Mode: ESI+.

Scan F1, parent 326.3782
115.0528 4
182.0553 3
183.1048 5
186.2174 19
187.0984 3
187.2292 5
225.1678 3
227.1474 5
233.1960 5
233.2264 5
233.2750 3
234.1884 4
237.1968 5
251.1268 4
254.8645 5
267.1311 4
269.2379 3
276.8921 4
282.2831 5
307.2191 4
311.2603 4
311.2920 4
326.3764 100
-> Ion formula probably C22H48N+. Elutes at 6.6 min.

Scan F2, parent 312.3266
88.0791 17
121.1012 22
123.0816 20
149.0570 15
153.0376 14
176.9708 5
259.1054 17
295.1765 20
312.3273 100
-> Ion formula probably C20H42NO+. This scan alone may not settle the call. Elutes at 8.1 min.

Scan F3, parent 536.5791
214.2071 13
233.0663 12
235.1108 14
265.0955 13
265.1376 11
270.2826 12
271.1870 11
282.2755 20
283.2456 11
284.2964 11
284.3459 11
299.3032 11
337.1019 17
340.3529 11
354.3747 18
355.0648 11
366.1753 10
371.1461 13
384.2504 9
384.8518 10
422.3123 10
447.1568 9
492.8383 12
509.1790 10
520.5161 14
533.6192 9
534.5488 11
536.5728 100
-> Ion formula probably C36H74NO+. This scan alone may not settle the call. Elutes at 9.1 min.

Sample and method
Organism or sample type: Homo sapiens
MS platform: maXis
Preparation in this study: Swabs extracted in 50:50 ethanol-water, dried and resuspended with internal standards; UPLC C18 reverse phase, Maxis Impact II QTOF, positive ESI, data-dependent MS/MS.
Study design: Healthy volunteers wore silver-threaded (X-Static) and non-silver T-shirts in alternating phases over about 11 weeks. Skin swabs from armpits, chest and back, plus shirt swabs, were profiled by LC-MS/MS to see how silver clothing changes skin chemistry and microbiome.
Material: skin swab, armpit
Time: Week 11
Method: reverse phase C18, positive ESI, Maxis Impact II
Clinical group: healthy
Study: Lululemon clothes study
